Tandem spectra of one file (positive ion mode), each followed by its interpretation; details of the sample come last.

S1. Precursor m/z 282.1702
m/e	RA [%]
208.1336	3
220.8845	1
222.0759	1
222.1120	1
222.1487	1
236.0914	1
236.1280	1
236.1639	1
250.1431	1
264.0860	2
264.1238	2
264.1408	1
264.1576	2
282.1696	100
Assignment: Likely formula C15H23NO4 ([M+H]+, ion C15H24NO4+). It comes off at 227 s.

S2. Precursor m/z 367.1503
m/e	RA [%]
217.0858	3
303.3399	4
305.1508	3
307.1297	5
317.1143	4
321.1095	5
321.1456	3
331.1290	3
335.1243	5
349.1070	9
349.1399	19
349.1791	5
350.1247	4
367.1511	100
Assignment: Likely formula C17H22N2O7 ([M+H]+, ion C17H23N2O7+). Estimated probability 0.83. It comes off at 222 s.
Assigned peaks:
- 217.0858 C13H13O3+
- 305.1508 C16H21N2O4+ (loss of CH2O3)
- 307.1297 C15H19N2O5+ (loss of C2H4O2)
- 317.1143 C16H17N2O5+ (loss of CH6O2)
- 321.1095 C15H17N2O6+ (loss of C2H6O)
- 321.1456 C16H21N2O5+ (loss of CH2O2)
- 331.1290 C17H19N2O5+ (loss of 2 H2O)
- 335.1243 C16H19N2O6+ (loss of CH4O)
- 349.1399 C17H21N2O6+ (loss of H2O)
- 350.1247 C17H20NO7+ (loss of NH3)
- 367.1511 C17H23N2O7+ (precursor)

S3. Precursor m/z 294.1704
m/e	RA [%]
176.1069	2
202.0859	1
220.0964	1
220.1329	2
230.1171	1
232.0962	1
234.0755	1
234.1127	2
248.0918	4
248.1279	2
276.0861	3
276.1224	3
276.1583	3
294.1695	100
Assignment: Best ion formula, uncertain: C16H24NO4+. It comes off at 228 s.

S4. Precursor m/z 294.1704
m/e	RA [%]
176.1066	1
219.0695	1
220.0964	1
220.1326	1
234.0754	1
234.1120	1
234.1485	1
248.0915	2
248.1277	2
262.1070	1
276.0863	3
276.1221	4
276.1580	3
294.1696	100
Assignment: Best ion formula, uncertain: C16H24NO4+. It comes off at 222 s.

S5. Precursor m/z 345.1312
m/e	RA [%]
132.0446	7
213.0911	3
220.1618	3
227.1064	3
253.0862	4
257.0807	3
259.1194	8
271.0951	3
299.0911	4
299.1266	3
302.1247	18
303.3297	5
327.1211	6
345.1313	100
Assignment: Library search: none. No confident formula. Mass differences fit H2O to 327.1211, CH2O2 to 299.1266, C2H6O to 299.0911. It comes off at 224 s.

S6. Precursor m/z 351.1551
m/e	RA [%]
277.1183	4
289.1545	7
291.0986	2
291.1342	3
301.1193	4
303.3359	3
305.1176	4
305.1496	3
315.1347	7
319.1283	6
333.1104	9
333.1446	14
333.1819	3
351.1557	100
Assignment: Likely formula C17H22N2O6 ([M+H]+, ion C17H23N2O6+). Estimated probability 0.75. It comes off at 227 s.
Assigned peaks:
- 277.1183 C14H17N2O4+ (loss of C3H6O2)
- 289.1545 C16H21N2O3+ (loss of CH2O3)
- 291.0986 C14H15N2O5+ (loss of C3H8O)
- 291.1342 C15H19N2O4+ (loss of C2H4O2)
- 301.1193 C16H17N2O4+ (loss of CH6O2)
- 305.1496 C16H21N2O4+ (loss of CH2O2)
- 315.1347 C17H19N2O4+ (loss of 2 H2O)
- 333.1446 C17H21N2O5+ (loss of H2O)
- 351.1557 C17H23N2O6+ (precursor)

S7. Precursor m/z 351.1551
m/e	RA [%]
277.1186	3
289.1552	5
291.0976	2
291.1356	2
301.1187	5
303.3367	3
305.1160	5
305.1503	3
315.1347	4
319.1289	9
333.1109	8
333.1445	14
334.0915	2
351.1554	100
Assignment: Best ion formula, uncertain: C17H23N2O6+. Estimated probability 0.75. It comes off at 220 s.
Assigned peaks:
- 277.1186 C14H17N2O4+ (loss of C3H6O2)
- 289.1552 C16H21N2O3+ (loss of CH2O3)
- 291.0976 C14H15N2O5+ (loss of C3H8O)
- 291.1356 C15H19N2O4+ (loss of C2H4O2)
- 301.1187 C16H17N2O4+ (loss of CH6O2)
- 305.1503 C16H21N2O4+ (loss of CH2O2)
- 315.1347 C17H19N2O4+ (loss of 2 H2O)
- 319.1289 C16H19N2O5+ (loss of CH4O)
- 333.1445 C17H21N2O5+ (loss of H2O)
- 351.1554 C17H23N2O6+ (precursor)

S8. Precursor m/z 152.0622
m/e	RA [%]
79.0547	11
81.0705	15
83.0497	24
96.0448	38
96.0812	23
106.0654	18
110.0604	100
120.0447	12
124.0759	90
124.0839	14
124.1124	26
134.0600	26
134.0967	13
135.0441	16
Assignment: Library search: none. No confident formula. It comes off at 221 s.

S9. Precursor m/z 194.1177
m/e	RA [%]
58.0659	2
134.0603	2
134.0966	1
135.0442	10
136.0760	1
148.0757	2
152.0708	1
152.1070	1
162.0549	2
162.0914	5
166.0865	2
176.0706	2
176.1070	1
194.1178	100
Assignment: Likely formula C11H15NO2 ([M+H]+, ion C11H16NO2+). Estimated probability 0.84. It comes off at 230 s.
Assigned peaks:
- 58.0659 C3H8N+
- 134.0603 C8H8NO+ (loss of C3H8O)
- 134.0966 C9H12N+ (loss of C2H4O2)
- 135.0442 C8H7O2+ (loss of C3H9N)
- 136.0760 C8H10NO+ (loss of C3H6O)
- 148.0757 C9H10NO+ (loss of C2H6O)
- 152.0708 C8H10NO2+ (loss of C3H6)
- 152.1070 C9H14NO+ (loss of C2H2O)
- 162.0914 C10H12NO+ (loss of CH4O)
- 166.0865 C9H12NO2+ (loss of C2H4)
- 176.1070 C11H14NO+ (loss of H2O)
- 194.1178 C11H16NO2+ (precursor)

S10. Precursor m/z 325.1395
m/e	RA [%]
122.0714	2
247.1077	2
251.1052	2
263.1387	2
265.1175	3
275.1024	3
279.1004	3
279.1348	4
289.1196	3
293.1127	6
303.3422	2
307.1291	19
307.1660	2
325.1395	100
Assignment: Likely formula C15H20N2O6 ([M+H]+, ion C15H21N2O6+). Estimated probability 0.71. It comes off at 226 s.
Assigned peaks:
- 247.1077 C13H15N2O3+ (loss of C2H6O3)
- 263.1387 C14H19N2O3+ (loss of CH2O3)
- 275.1024 C14H15N2O4+ (loss of CH6O2)
- 279.1348 C14H19N2O4+ (loss of CH2O2)
- 289.1196 C15H17N2O4+ (loss of 2 H2O)
- 307.1291 C15H19N2O5+ (loss of H2O)
- 325.1395 C15H21N2O6+ (precursor)

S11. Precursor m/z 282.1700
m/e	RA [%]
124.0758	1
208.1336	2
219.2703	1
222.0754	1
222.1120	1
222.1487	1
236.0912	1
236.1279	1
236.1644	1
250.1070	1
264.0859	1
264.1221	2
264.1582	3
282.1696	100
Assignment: Likely formula C15H23NO4 ([M+H]+, ion C15H24NO4+). It comes off at 220 s.

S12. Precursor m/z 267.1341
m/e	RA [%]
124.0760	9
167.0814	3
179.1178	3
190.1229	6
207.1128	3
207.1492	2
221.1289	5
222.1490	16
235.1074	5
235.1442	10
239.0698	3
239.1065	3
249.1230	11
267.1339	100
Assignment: Likely formula C13H18N2O4 ([M+H]+, ion C13H19N2O4+). Estimated probability 0.82. It comes off at 221 s.
Assigned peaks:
- 124.0760 C7H10NO+
- 167.0814 C8H11N2O2+
- 179.1178 C10H15N2O+ (loss of C3H4O3)
- 190.1229 C12H16NO+ (loss of CH3NO3)
- 207.1128 C11H15N2O2+ (loss of C2H4O2)
- 221.1289 C12H17N2O2+ (loss of CH2O2)
- 235.1074 C12H15N2O3+ (loss of CH4O)
- 249.1230 C13H17N2O3+ (loss of H2O)
- 267.1339 C13H19N2O4+ (precursor)

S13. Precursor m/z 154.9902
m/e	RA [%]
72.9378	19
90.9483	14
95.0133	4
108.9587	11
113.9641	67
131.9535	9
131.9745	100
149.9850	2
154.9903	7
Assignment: Reads as inorganic or metal-containing ion. Estimated probability 0.80. It comes off at 225 s.

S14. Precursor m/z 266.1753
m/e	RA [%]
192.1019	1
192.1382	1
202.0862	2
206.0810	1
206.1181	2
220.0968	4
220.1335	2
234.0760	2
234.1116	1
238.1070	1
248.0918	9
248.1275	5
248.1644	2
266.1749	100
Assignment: The ion is C15H24NO3+. A better scan would help confirm this. It comes off at 223 s.

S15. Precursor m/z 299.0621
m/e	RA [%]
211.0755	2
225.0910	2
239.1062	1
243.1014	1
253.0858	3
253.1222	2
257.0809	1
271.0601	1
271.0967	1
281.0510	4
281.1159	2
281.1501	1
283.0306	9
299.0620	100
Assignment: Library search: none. No confident formula. Mass differences fit H2O to 281.0510. It comes off at 221 s.

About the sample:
Listed for the study as a whole: Synechococcus, environmental samples
MS platform: Orbitrap QExactive HF
Preparation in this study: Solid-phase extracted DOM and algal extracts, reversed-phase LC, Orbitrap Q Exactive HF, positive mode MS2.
Material: mixture of algal extract and marine DOM
Project: DOM Interlab-LCMS 2021 - lab15
